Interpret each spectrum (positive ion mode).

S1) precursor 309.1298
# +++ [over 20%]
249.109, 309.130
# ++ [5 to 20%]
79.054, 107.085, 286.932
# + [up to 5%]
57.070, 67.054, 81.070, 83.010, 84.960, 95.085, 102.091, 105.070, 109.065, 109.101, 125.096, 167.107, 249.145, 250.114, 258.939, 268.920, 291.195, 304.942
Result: Best ion formula, uncertain: C14H22NaO6+. Retention time: 271 s.
Annotated peaks: 67.054 = C5H7+; 79.054 = C6H7+; 81.070 = C6H9+; 95.085 = C7H11+; 107.085 = C8H11+; 109.065 = C7H9O+; 125.096 = C8H13O+; 249.109 = C12H18NaO4+ loss of C2H4O2; 309.130 = precursor

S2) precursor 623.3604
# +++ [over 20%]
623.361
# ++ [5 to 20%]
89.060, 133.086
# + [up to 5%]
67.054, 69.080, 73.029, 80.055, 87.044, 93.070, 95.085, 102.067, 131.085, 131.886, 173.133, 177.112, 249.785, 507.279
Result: Tentatively CCCCCC(=O)OCCOCCOCCOCCOCCOCCOCCOCCOCCOCCOCCO (C28H56O13, [M+Na]+). This ion alone may not settle the call. Retention time: 272 s.
Annotated peaks: 67.054 = C5H7+; 73.029 = C3H5O2+; 87.044 = C4H7O2+; 89.060 = C4H9O2+; 93.070 = C7H9+; 95.085 = C7H11+; 131.085 = C10H11+; 173.133 = C13H17+; 177.112 = C8H17O4+; 507.279 = C22H44NaO11+; 623.361 = precursor

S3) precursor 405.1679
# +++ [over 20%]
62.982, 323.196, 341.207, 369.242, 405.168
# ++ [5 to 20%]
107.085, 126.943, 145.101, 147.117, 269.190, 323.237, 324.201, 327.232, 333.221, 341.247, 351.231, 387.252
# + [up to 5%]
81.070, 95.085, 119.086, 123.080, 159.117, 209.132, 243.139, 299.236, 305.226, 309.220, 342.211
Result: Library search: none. No formula scored well. By mass alone: 147.117 C11H15+, 145.101 C11H13+, 107.085 C8H11+. Retention time: 273 s.

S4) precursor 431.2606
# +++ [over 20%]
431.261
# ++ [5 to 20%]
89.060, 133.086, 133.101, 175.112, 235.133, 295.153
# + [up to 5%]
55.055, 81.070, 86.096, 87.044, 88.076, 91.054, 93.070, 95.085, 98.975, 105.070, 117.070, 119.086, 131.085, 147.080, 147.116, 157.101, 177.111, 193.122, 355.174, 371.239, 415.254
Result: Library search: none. No formula scored well. Mass differences fit C2H4O2 to 371.239. By mass alone: 147.116 C11H15+, 131.085 C10H11+, 119.086 C9H11+, 117.070 C9H9+, 105.070 C8H9+, 95.085 C7H11+, 93.070 C7H9+, 91.054 C7H7+, 89.060 C4H9O2+, 88.076 C4H10NO+, 87.044 C4H7O2+, 86.096 C5H12N+, 81.070 C6H9+. Possible markers: 89.060 (polyethylene glycol unit). Retention time: 273 s.

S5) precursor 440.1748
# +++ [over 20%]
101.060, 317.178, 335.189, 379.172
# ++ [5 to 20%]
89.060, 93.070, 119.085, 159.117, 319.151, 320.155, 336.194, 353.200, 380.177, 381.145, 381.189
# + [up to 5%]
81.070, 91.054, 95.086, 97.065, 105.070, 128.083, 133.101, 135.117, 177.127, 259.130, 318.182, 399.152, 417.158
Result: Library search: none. Formula candidates: C20H31N3O4PS+ (94% of fragment height). By mass alone: 159.117 C12H15+, 119.085 C9H11+, 101.060 C5H9O2+, 93.070 C7H9+, 89.060 C4H9O2+. Retention time: 273 s.

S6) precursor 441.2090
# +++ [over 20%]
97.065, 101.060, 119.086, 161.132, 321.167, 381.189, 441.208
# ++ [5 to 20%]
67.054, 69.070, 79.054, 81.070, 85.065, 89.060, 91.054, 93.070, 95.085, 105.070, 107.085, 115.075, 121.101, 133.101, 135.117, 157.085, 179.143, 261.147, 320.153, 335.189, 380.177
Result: Best ion formula, uncertain: C20H34NaO9+. Retention time: 275 s.
Annotated peaks: 67.054 = C5H7+; 69.070 = C5H9+; 79.054 = C6H7+; 81.070 = C6H9+; 85.065 = C5H9O+; 89.060 = C4H9O2+; 91.054 = C7H7+; 93.070 = C7H9+; 95.085 = C7H11+; 97.065 = C6H9O+; 101.060 = C5H9O2+; 105.070 = C8H9+; 107.085 = C8H11+; 115.075 = C6H11O2+; 119.086 = C9H11+; 121.101 = C9H13+; 135.117 = C10H15+; 157.085 = C8H13O3+; 161.132 = C12H17+; 179.143 = C12H19O+; 261.147 = C14H22NaO3+; 321.167 = C16H26NaO5+; 381.189 = C18H30NaO7+ loss of C2H4O2; 441.208 = precursor

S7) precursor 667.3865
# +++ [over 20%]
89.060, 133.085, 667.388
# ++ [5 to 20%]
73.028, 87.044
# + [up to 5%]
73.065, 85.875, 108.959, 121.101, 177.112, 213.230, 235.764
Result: Tentatively CCCCCC(=O)OCCOCCOCCOCCOCCOCCOCCOCCOCCOCCOCCOCCO (C30H60O14, [M+Na]+). Class: Fatty Acyls. This ion alone may not settle the call. Retention time: 275 s.
Annotated peaks: 73.028 = C3H5O2+; 73.065 = C4H9O+; 87.044 = C4H7O2+; 89.060 = C4H9O2+; 121.101 = C9H13+; 177.112 = C8H17O4+; 667.388 = precursor

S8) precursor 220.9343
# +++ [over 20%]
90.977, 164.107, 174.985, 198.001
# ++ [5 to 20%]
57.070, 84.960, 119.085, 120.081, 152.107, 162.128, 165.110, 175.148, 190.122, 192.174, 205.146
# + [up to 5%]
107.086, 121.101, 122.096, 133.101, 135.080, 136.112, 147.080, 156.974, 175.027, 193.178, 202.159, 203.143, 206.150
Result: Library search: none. No formula scored well. Retention time: 275 s.

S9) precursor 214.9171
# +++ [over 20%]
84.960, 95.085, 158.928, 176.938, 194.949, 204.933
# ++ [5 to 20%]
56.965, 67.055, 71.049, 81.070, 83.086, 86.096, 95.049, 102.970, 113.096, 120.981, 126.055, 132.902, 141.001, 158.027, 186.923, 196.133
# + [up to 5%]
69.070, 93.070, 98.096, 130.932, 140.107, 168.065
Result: Reads as inorganic or metal-containing ion. Retention time: 276 s.

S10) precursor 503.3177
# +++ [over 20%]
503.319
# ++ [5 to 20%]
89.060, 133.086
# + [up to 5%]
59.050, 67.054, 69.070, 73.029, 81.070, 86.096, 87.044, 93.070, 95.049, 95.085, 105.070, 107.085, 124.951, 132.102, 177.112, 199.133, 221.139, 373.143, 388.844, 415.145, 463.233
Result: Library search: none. No formula scored well. By mass alone: 132.102 C6H14NO2+, 107.085 C8H11+, 105.070 C8H9+, 95.085 C7H11+, 95.049 C6H7O+, 93.070 C7H9+, 89.060 C4H9O2+, 87.044 C4H7O2+, 86.096 C5H12N+, 81.070 C6H9+, 73.029 C3H5O2+, 67.054 C5H7+, 59.050 C3H7O+. Possible markers: 89.060 (polyethylene glycol unit), 86.096 (leucine or isoleucine immonium). Retention time: 276 s.

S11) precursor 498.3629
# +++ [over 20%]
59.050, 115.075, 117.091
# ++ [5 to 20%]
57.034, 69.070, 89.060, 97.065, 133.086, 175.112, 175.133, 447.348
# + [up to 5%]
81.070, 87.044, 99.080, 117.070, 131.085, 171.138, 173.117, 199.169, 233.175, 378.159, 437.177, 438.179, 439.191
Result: Ion C24H52NO9+, likely [M+NH4]+ of C24H48O9; structure open. Retention time: 276 s.
Annotated peaks: 57.034 = C3H5O+; 59.050 = C3H7O+; 69.070 = C5H9+; 89.060 = C4H9O2+; 97.065 = C6H9O+; 115.075 = C6H11O2+; 117.091 = C6H13O2+; 175.112 = C12H15O+; 175.133 = C9H19O3+

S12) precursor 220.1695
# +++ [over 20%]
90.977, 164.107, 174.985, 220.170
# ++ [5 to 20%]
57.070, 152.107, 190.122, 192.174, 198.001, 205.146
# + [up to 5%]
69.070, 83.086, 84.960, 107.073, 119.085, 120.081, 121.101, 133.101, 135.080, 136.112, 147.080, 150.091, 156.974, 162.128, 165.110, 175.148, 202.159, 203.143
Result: Ion C14H22NO+, likely [M+H]+ of C14H21NO; structure open. Retention time: 277 s.
Annotated peaks: 57.070 = C4H9+; 119.085 = C9H11+; 120.081 = C8H10N+; 121.101 = C9H13+ loss of C5H9NO; 136.112 = C9H14N+ loss of C5H8O; 152.107 = C9H14NO+ loss of C5H8; 162.128 = C11H16N+ loss of C3H6O; 164.107 = C10H14NO+ loss of C4H8; 175.148 = C13H19+ loss of CH3NO; 190.122 = C12H16NO+ loss of C2H6; 192.174 = C13H22N+ loss of CO; 202.159 = C14H20N+ loss of H2O; 205.146 = C13H19NO+•; 220.170 = precursor

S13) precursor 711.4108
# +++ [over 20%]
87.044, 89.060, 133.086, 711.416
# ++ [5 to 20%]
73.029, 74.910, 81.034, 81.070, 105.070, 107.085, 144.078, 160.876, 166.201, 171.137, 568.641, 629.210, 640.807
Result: Ion C32H64NaO15+, likely [M+Na]+ of C32H64O15; structure open. This ion alone may not settle the call. Retention time: 277 s.
Annotated peaks: 73.029 = C3H5O2+; 81.034 = C5H5O+; 81.070 = C6H9+; 87.044 = C4H7O2+; 89.060 = C4H9O2+; 105.070 = C8H9+; 107.085 = C8H11+; 171.137 = C10H19O2+; 711.416 = precursor

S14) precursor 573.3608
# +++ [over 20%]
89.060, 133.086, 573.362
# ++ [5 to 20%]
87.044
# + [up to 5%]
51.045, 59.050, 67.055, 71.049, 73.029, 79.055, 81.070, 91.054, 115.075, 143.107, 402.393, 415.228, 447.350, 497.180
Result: Best ion formula, uncertain: C33H50NO7+. The selected precursor is its M+1 isotope peak. Retention time: 277 s.

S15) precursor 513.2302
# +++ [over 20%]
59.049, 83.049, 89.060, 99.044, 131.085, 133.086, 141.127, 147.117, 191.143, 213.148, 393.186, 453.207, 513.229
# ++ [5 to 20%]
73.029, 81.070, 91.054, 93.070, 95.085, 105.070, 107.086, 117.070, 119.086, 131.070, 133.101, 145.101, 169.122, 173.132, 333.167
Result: Ion C23H38NaO11+, likely [M+Na]+ of C23H38O11; structure open. This ion alone may not settle the call. Retention time: 278 s.
Annotated peaks: 59.049 = C3H7O+; 73.029 = C3H5O2+; 81.070 = C6H9+; 83.049 = C5H7O+; 89.060 = C4H9O2+; 91.054 = C7H7+; 93.070 = C7H9+; 95.085 = C7H11+; 99.044 = C5H7O2+; 105.070 = C8H9+; 107.086 = C8H11+; 117.070 = C9H9+; 119.086 = C9H11+; 131.070 = C6H11O3+; 131.085 = C10H11+; 141.127 = C9H17O+; 145.101 = C11H13+; 147.117 = C11H15+; 169.122 = C10H17O2+; 173.132 = C13H17+; 191.143 = C13H19O+; 213.148 = C12H21O3+; 333.167 = C17H26NaO5+; 393.186 = C19H30NaO7+; 513.229 = precursor

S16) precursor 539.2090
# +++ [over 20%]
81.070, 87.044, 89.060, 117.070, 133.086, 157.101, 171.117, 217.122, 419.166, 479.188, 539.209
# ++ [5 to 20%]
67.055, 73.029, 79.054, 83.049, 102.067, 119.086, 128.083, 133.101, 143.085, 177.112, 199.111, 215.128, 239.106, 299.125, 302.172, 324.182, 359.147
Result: Best ion formula, uncertain: C24H36NaO12+. Retention time: 278 s.
Annotated peaks: 67.055 = C5H7+; 73.029 = C3H5O2+; 79.054 = C6H7+; 81.070 = C6H9+; 83.049 = C5H7O+; 87.044 = C4H7O2+; 89.060 = C4H9O2+; 117.070 = C9H9+; 119.086 = C9H11+; 143.085 = C11H11+; 157.101 = C12H13+; 171.117 = C13H15+; 177.112 = C8H17O4+; 199.111 = C14H15O+; 215.128 = C11H19O4+; 217.122 = C14H17O2+; 239.106 = C16H15O2+; 299.125 = C16H20NaO4+; 359.147 = C18H24NaO6+; 419.166 = C20H28NaO8+; 479.188 = C22H32NaO10+ loss of C2H4O2; 539.209 = precursor

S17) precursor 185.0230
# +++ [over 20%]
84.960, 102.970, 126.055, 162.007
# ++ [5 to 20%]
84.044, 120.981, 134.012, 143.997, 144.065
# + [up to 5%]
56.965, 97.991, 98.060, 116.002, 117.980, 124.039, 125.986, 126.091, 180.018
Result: Reads as calcium adduct ion (CaC5H9N2O3+). Retention time: 278 s.

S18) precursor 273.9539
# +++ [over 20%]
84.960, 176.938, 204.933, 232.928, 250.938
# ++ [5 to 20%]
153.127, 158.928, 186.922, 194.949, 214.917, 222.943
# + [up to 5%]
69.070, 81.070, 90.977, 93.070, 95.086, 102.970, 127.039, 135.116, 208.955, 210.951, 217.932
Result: Reads as inorganic or metal-containing ion. Retention time: 280 s.

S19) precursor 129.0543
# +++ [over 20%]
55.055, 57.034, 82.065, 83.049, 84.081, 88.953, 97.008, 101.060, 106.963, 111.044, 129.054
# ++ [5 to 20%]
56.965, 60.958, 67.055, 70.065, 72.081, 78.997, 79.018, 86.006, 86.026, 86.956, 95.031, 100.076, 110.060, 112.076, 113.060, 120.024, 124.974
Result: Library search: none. No formula scored well. Mass differences fit H2O to 111.044, CO to 101.060, CH2O2 to 83.049, C2H2O3 to 55.055. By mass alone: 113.060 C6H9O2+, 111.044 C6H7O2+, 101.060 C5H9O2+, 83.049 C5H7O+, 67.055 C5H7+, 57.034 C3H5O+, 55.055 C4H7+. Retention time: 281 s.

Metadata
Sample origin: Homo sapiens
Instrument: Q Exactive
Study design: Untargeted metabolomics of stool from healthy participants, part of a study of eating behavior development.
Method: C18 RP-UHPLC, Q Exactive, positive mode
Clinical group: healthy
Material: stool
Extract: ethanol-water (9:1)
Title: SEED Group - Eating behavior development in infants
Keywords: Metabolomics
